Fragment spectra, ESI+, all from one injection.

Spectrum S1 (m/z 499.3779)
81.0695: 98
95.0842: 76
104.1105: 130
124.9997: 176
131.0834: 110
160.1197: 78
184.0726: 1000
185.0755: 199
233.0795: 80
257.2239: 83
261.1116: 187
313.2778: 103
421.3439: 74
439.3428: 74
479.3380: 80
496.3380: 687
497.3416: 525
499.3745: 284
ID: Small ions: 81.0695 C6H9+. No formula scored well. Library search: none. RT = 343 s

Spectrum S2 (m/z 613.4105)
97.0280: 162 (C5H5O2+)
121.1040: 154
133.1002: 217
157.0513: 164
157.1002: 180
175.0607: 596 (C7H11O5+)
177.1622: 141
191.1882: 156
233.1905: 156 (C16H25O+)
421.3461: 1000 (C30H45O+)
422.3503: 234
423.3618: 252 (C30H47O+)
424.3642: 164
439.3591: 363 (C30H47O2+)
440.3584: 289
610.3544: 150
611.3391: 318
613.4081: 551 (precursor)
ID: Ion formula probably C37H57O7+. Estimated probability 0.80. RT = 312 s

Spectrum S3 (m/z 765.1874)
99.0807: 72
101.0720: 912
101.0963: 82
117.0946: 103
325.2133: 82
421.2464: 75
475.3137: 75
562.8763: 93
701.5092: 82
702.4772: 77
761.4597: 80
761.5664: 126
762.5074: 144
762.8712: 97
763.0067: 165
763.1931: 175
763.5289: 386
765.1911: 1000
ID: Small ions: 101.0963 C6H13O+, 99.0807 C6H11O+. No formula scored well. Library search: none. RT = 611 s

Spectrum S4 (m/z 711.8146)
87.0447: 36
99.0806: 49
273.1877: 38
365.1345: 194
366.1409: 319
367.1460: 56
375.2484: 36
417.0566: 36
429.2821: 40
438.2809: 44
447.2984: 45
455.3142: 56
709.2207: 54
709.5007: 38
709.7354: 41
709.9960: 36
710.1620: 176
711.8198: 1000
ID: Small ions: 99.0806 C6H11O+, 87.0447 C4H7O2+. No formula scored well. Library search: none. RT = 589 s

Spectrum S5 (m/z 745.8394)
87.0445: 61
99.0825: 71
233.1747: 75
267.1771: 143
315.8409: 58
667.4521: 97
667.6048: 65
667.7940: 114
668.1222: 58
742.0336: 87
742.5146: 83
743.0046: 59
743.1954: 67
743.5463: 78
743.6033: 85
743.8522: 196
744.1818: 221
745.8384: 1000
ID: Neutral losses: C6H6 to 667.7940. Small ions: 87.0445 C4H7O2+. No formula scored well. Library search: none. RT = 600 s

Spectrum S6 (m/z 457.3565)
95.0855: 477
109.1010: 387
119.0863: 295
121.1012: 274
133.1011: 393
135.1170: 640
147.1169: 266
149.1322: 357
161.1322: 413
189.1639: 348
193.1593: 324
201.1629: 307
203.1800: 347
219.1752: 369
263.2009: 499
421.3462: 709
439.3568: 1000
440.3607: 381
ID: Small ions: 161.1322 C12H17+, 149.1322 C11H17+, 147.1169 C11H15+, 135.1170 C10H15+, 133.1011 C10H13+, 121.1012 C9H13+, 119.0863 C9H11+, 109.1010 C8H13+, 95.0855 C7H11+. No formula scored well. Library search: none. RT = 339 s

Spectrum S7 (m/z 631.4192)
97.0280: 158 (C5H5O2+)
157.0500: 452 (C7H9O4+)
159.1220: 71
175.0599: 1000 (C7H11O5+)
175.1495: 103
176.0657: 147
177.1628: 65
189.1617: 99
203.1791: 99 (C15H23+)
381.3110: 79
421.3441: 189
422.3507: 84
423.3575: 67
439.3601: 299
440.3679: 120
457.3642: 65
613.4073: 127
631.4239: 197 (precursor)
ID: Composition C37H59O8+; not identified further. This scan alone may not settle the call. Estimated probability 0.91. RT = 312 s

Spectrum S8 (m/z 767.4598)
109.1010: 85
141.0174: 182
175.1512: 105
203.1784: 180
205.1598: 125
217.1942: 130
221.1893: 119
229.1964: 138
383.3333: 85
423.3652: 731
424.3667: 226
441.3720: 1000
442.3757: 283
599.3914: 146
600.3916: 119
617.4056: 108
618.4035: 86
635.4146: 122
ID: Small ions: 109.1010 C8H13+. No formula scored well. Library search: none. RT = 284 s

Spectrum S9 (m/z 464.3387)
90.0557: 86 (C3H8NO2+)
133.1044: 78
141.0931: 67
149.1332: 70 (C11H17+)
177.1202: 94
213.1647: 66 (C16H21+)
215.1784: 82
239.1763: 74
243.0885: 88
269.1447: 72
322.2674: 82
341.1626: 126
410.3090: 111
428.3177: 1000 (C27H42NO3+ loss of 2 H2O)
429.3135: 245
446.3265: 414 (C27H44NO4+ loss of H2O)
447.3359: 90
464.3355: 297 (precursor)
ID: C27H46NO5+; most likely C27H45NO5 as [M+H]+. No structure assigned. Class: Steroids and steroid derivatives. Estimated probability 0.73. RT = 283 s.
Structure candidates for C27H45NO5 [M+H]+, most likely first: CNCC(=O)C1CC(O)CC2CC(O)C3C4CCC(C(C)CCC(=O)O)C4(C)CCC3C21C 0.09; CC(CCC(=O)NCCC(=O)O)C1CCC2C3CC(O)C4CC(O)CCC4(C)C3CCC12C (in silico) 0.05; none of these 0.86

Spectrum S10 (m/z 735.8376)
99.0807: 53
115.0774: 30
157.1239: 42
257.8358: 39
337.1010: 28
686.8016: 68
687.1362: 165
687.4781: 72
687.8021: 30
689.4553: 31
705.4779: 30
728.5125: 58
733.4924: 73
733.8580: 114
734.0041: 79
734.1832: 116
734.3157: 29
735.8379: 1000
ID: Small ions: 99.0807 C6H11O+. No formula scored well. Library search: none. RT = 621 s

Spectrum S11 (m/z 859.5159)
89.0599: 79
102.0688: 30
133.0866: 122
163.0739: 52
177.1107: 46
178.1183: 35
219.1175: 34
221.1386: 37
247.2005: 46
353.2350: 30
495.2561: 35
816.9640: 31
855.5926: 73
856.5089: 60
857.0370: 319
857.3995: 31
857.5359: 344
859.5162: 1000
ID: Small ions: 133.0866 C6H13O3+, 89.0599 C4H9O2+. Often a marker: 133.0866 (polyethylene glycol unit), 89.0599 (polyethylene glycol unit); isomers are possible. No formula scored well. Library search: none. RT = 362 s

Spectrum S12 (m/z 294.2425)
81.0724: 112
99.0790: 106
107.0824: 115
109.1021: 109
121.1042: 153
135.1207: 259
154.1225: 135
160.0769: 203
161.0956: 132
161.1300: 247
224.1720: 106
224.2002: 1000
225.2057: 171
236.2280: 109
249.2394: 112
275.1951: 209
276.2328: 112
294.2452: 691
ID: Neutral losses: H2O to 276.2328. Small ions: 154.1225 C9H16NO+. Candidate ion formulas, none certain: C18H32NO2+ (26% of fragment height). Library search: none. RT = 287 s

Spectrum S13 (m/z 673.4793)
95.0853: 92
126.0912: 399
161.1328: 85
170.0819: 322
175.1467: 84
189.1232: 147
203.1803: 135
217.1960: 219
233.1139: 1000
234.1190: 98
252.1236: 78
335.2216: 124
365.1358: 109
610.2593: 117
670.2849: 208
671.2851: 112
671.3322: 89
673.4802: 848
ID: Small ions: 170.0819 C8H12NO3+, 161.1328 C12H17+, 95.0853 C7H11+. Candidate ion formulas, none certain: C39H65N2O7+ (74% of fragment height). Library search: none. RT = 283 s

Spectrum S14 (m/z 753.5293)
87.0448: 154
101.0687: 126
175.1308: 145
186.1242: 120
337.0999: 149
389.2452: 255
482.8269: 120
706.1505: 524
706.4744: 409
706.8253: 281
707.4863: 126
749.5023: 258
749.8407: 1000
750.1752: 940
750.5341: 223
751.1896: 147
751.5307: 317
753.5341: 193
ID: Neutral losses: C2H6O to 707.4863. Small ions: 87.0448 C4H7O2+. No formula scored well. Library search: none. RT = 637 s

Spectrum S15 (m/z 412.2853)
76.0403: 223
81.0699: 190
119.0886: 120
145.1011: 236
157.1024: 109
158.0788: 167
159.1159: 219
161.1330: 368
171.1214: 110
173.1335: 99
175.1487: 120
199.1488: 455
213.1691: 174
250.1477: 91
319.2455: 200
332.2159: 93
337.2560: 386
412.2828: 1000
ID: Composition C26H38NO3+; not identified further. RT = 513 s

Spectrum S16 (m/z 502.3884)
145.1020: 21 (C11H13+)
159.1182: 25
175.1333: 27 (C9H19O3+)
217.1573: 21
301.2164: 29 (C20H29O2+)
303.2311: 29 (C20H31O2+)
466.3649: 47
467.3563: 90
468.3506: 42
484.3786: 515 (C31H50NO3+ loss of H2O)
485.3822: 217
486.3818: 43
499.3559: 25
500.3747: 24
502.3885: 1000 (precursor)
ID: Ion formula probably C31H52NO4+. Estimated probability 0.60. RT = 407 s

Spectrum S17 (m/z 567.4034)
89.0615: 45
133.0950: 42
145.0490: 211 (C6H9O4+)
149.1312: 41
159.1158: 50
189.1667: 41
191.1774: 46
201.1656: 96
203.1788: 73 (C15H23+)
217.1913: 52
229.1926: 45
371.2235: 43 (C23H31O4+)
423.3622: 1000 (C30H47O+)
424.3694: 291 (C30H48O+•)
425.3667: 41
565.3659: 101
ID: Composition C36H55O5+; not identified further. This scan alone may not settle the call. Estimated probability 0.95. RT = 414 s.
Structure candidates, most likely first: Bevirimat, C=C(C)C1CCC2(C(=O)O)CCC3(C)C(CCC4C5(C)CCC(OC(=O)CC(C)(C)C(=O)O)C(C)(C)C5CCC43C)C12 as [M+H-H2O]+ 0.14; CC(C)C(O)CCC(C)C1CCC2C3C(OC(=O)c4ccccc4)CC4CC5(CCC4(C)C3CCC12C)OCCO5 as [M+H]+ 0.04; none of these 0.82

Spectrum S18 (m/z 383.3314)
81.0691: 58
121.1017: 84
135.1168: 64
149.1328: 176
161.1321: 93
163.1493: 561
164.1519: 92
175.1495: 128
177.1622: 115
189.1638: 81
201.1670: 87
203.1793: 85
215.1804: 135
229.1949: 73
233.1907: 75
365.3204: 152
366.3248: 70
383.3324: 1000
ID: Neutral losses: H2O to 365.3204. Small ions: 161.1321 C12H17+, 149.1328 C11H17+, 135.1168 C10H15+, 121.1017 C9H13+. No formula scored well. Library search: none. RT = 387 s

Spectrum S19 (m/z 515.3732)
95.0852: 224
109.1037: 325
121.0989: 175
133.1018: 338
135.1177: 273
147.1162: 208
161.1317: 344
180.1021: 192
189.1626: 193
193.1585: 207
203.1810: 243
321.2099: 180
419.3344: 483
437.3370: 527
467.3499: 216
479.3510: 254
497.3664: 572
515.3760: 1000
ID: Composition C32H51O5+; not identified further. RT = 313 s

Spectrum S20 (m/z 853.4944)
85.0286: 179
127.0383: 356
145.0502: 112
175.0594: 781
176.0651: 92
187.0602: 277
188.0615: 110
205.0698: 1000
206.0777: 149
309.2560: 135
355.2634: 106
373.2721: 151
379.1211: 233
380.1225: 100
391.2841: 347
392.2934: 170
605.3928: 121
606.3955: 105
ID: Small ions: 85.0286 C4H5O2+. No formula scored well. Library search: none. RT = 294 s

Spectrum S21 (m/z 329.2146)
95.0858: 156 (C7H11+)
107.0874: 122
123.1177: 115 (C9H15+)
125.0397: 119
125.1015: 106
131.0905: 86
141.0738: 221 (C8H13S+)
149.0602: 433 (C9H9O2+)
155.0913: 126
175.0726: 162
211.1379: 92
241.1335: 90
255.1390: 99
277.2138: 284
293.2005: 209
311.2040: 1000 (C18H31O2S+ loss of H2O)
312.2152: 156
329.2144: 302 (precursor)
ID: Ion formula probably C18H33O3S+. Estimated probability 0.77. RT = 311 s

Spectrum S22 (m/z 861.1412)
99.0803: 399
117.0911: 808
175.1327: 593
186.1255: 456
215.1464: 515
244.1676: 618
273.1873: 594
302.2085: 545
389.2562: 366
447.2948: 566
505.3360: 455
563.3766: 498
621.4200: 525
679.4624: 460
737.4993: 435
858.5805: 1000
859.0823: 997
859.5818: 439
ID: Small ions: 117.0911 C6H13O2+, 99.0803 C6H11O+. No formula scored well. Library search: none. RT = 550 s

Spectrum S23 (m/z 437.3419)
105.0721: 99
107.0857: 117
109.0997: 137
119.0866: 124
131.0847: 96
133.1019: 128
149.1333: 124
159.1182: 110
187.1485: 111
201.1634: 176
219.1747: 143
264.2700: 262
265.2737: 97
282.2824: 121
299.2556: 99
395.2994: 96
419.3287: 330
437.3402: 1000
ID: Composition C30H45O2+; not identified further. RT = 329 s

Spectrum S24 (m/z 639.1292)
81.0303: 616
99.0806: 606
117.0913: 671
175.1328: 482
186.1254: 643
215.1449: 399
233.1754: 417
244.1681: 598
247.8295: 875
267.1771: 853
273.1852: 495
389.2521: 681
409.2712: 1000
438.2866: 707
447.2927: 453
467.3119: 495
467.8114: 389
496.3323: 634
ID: Small ions: 117.0913 C6H13O2+, 99.0806 C6H11O+. No formula scored well. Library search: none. RT = 584 s

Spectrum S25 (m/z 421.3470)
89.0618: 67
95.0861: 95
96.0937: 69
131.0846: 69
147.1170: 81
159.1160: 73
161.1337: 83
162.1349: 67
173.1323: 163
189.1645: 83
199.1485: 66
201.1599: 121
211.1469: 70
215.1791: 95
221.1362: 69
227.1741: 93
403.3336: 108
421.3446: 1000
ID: Ion formula probably C30H45O+. May be an in-source fragment. RT = 337 s

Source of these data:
Organism or sample type: Homo sapiens
Instrument: maXis
Material: feces
Project: Danone fermentation study
Tags: fecal, fermentation, fermented foods
Repository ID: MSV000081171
